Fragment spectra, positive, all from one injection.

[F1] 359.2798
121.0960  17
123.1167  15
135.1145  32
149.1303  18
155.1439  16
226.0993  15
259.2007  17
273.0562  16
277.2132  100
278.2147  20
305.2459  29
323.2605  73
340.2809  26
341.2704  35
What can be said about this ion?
Small ions: 123.1167 C9H15+, 121.0960 C4H13N2O2+. RT = 7.3 min

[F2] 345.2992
83.0841  8
97.0999  16 (C7H13+)
109.1009  7 (C8H13+)
111.1150  7
121.0992  6
123.1167  6 (C9H15+)
135.1174  6
245.2263  17 (C18H29+)
263.2359  30 (C18H31O+)
281.2463  64 (C18H33O2+)
282.2497  7
309.2759  8
327.2877  100 (C20H39O3+)
328.2925  26
Identity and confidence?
Ion formula probably C20H41O4+. This scan alone may not settle the call. Estimated probability 0.81. RT = 7.5 min

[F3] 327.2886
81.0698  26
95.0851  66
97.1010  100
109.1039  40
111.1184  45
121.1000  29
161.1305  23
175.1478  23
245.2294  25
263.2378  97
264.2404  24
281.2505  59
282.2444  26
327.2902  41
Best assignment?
A weak lead: FA 18:1;O ethyl ester, C20H38O3, [M+H]+. Some main peaks are unassigned, so the spectrum may be mixed. RT = 7.5 min

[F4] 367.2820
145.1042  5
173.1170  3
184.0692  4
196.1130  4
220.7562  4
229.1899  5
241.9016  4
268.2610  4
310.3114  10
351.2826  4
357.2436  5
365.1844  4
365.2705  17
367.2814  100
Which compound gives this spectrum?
Ion formula probably C20H40NaO4+. Another ion of the same compound would help confirm this. RT = 7.6 min

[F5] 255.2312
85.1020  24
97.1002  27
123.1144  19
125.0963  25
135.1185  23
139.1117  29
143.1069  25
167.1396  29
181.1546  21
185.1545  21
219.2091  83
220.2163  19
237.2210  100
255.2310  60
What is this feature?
The ion is C16H31O2+. This scan alone may not settle the call. RT = 7.6 min

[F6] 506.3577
86.0961  6 (C5H12N+)
104.1070  32 (C5H14NO+)
105.1090  5
124.9978  5
184.0735  47 (C5H15NO4P+)
215.1088  4
240.0961  7
314.2769  6
316.0663  4
331.2922  6
338.2748  4
491.2804  4
503.2759  6
506.3613  100 (C26H53NO6P+ (precursor))
Best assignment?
A weak lead: LPC 18:0, C26H54NO7P, [M+H-H2O]+. Estimated probability 0.56. RT = 8.0 min

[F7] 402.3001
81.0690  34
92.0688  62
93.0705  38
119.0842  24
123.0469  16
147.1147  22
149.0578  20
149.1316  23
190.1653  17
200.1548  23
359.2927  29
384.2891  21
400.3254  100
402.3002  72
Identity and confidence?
Likely formula C25H39NO3 ([M+H]+, ion C25H40NO3+). RT = 8.0 min

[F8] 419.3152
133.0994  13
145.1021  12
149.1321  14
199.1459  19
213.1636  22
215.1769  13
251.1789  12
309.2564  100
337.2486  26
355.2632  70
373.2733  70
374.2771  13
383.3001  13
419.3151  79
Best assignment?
Tentative formulas, best first: C26H43O4+ (40% of fragment height). Under C26H43O4+: main product ions: 373.2733 C24H37O3+, 355.2632 C24H35O2+, 309.2564 C23H33+, 213.1636 C16H21+, 149.1321 C11H17+. Mass differences fit C2H6O to 373.2733. RT = 8.1 min

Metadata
Organism or sample type: Mus musculus
Mass spectrometer: Bruker impact HD (Q-TOF)
Preparation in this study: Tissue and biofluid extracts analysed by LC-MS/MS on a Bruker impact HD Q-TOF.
This injection: time: embryonic day 17.5
Data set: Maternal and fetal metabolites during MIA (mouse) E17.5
